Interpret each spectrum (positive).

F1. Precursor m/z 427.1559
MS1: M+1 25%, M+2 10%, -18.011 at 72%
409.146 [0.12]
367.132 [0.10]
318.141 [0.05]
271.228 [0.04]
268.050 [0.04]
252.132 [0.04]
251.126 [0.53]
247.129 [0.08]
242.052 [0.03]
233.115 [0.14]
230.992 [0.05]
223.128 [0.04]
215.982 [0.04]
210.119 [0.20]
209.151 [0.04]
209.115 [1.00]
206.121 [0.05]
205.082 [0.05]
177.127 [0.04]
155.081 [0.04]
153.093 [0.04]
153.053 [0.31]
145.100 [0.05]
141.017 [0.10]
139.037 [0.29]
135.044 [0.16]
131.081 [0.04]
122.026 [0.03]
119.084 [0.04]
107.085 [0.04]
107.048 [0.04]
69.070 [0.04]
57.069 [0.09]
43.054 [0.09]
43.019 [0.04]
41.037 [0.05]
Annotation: Best ion formula, uncertain: C20H27O10+. Retention time: 10.8 min. Collision energy 20.
Peak formulas, by exact mass: 43.054 = C3H7+; 57.069 = C4H9+; 107.048 = C7H7O+; 139.037 = C7H7O3+; 141.017 = C6H5O4+; 145.100 = C11H13+; 153.053 = C8H9O3+; 233.115 = C14H17O3+; 251.126 = C14H19O4+; 409.146 = C20H25O9+

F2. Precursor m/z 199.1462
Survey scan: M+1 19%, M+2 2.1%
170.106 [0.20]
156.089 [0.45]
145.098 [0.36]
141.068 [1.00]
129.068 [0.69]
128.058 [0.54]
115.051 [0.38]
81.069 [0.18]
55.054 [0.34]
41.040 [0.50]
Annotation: Best ion formula, uncertain: C15H19+. Some main peaks are unassigned, so the spectrum may be mixed. Retention time: 10.8 min. Collision energy 20.

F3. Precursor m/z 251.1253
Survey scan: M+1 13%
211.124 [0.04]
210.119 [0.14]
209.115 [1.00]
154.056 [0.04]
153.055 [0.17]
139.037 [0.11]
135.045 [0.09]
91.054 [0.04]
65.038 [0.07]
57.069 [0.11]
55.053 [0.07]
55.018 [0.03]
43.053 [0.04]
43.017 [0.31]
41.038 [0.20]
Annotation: Ion C14H19O4+, likely [M+H-H2O]+ of C14H20O5; structure open. Another ion of the same compound would help confirm this. Retention time: 10.8 min. Collision energy 20.
Peak formulas, by exact mass: 41.038 = C3H5+; 43.017 = C2H3O+; 55.053 = C4H7+; 57.069 = C4H9+; 65.038 = C5H5+; 139.037 = C7H7O3+; 209.115 = C12H17O3+

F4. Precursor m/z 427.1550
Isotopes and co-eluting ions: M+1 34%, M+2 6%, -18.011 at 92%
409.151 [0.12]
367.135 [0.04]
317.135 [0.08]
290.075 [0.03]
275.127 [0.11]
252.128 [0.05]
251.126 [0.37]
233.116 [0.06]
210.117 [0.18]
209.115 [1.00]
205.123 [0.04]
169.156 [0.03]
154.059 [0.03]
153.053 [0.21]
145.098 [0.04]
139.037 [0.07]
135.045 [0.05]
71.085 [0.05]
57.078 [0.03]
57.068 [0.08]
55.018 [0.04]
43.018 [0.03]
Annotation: Best ion formula, uncertain: C20H27O10+. This scan alone may not settle the call. Some main peaks are unassigned, so the spectrum may be mixed. Retention time: 10.8 min. Collision energy 20.

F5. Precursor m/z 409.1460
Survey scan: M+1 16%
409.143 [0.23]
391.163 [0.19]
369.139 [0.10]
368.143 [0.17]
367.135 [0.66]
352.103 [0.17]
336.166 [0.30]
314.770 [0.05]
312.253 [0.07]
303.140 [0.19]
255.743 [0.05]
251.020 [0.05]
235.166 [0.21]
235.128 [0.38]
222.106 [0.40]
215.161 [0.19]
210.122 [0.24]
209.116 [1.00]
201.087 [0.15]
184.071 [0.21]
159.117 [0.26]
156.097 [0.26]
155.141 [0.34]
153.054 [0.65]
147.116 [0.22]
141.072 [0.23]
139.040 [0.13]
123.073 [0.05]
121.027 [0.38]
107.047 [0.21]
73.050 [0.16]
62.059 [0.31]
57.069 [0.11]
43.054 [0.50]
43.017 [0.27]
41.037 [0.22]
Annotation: Best ion formula, uncertain: C20H25O9+. Another ion of the same compound would help confirm this. Retention time: 10.8 min. Collision energy 20.

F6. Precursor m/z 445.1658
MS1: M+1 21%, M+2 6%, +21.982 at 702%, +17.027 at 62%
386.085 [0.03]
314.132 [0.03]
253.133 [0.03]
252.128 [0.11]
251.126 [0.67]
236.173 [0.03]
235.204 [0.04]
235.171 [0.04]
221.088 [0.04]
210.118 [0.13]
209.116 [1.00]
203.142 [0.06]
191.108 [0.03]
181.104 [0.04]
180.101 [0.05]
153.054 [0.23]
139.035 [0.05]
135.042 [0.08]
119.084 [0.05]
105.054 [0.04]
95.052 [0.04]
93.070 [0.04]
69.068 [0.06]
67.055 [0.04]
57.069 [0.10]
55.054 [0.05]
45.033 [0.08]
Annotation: Best ion formula, uncertain: C20H29O11+. This scan alone may not settle the call. Retention time: 10.8 min. Collision energy 20.
Peak formulas, by exact mass: 45.033 = C2H5O+; 55.054 = C4H7+; 57.069 = C4H9+; 119.084 = C9H11+; 153.054 = C8H9O3+; 203.142 = C14H19O+; 209.116 = C12H17O3+; 235.204 = C16H27O+; 251.126 = C14H19O4+

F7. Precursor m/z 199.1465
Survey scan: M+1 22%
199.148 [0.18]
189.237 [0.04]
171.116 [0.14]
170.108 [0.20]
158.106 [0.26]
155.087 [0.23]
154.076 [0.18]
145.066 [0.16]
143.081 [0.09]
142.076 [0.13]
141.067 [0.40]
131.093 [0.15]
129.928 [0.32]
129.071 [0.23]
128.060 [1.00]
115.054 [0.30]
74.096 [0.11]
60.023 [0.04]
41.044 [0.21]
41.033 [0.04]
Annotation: Best ion formula, uncertain: C15H19+. This scan alone may not settle the call. Some main peaks are unassigned, so the spectrum may be mixed. Retention time: 10.8 min. Collision energy 20.

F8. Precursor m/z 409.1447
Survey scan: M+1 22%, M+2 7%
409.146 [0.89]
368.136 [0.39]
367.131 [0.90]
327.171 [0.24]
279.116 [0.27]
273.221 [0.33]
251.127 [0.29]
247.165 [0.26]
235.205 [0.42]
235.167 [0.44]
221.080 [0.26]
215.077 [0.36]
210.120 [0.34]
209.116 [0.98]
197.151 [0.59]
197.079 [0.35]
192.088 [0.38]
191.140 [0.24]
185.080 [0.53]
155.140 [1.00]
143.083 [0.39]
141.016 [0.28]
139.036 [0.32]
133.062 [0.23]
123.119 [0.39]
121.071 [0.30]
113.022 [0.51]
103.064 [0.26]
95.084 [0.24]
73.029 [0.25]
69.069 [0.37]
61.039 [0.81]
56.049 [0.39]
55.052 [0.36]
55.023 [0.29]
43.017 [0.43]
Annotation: Best ion formula, uncertain: C20H25O9+. Another ion of the same compound would help confirm this. Some main peaks are unassigned, so the spectrum may be mixed. Retention time: 10.8 min. Collision energy 20.

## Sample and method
Source: Homo sapiens
MS platform: Bruker TIMS tof MS
Study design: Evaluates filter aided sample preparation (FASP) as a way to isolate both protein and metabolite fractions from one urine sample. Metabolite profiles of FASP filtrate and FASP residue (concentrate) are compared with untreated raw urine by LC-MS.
Material: urine
Extract: FASP residue (concentrate)
Run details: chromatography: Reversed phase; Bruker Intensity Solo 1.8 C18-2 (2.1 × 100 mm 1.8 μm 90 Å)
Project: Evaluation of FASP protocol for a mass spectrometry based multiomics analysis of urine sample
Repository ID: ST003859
